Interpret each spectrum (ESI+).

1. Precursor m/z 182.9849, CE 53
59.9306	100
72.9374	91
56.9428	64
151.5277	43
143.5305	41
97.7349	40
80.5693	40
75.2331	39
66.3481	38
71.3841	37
Likely inorganic or metal-containing ion. This scan alone may not settle the call. Confidence 0.78. RT = 653 s

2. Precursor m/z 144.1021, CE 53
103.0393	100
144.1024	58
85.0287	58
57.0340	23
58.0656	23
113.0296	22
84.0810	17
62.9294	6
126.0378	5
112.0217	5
Composition C7H14NO2+; not identified further. The spectrum may be mixed. RT = 653 s

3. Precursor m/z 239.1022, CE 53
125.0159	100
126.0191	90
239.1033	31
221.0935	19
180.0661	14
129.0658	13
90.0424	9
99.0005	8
Composition C13H17ClNO+; not identified further. What was isolated is the M+1 isotope of that ion. RT = 656 s

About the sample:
Sample origin: Rattus norvegicus
Mass spectrometer: Thermo Q Exactive Orbitrap
Time: 3 weeks treatment
Treatment: vehicle (saline)
Material: serum
Health: control (group housed)
This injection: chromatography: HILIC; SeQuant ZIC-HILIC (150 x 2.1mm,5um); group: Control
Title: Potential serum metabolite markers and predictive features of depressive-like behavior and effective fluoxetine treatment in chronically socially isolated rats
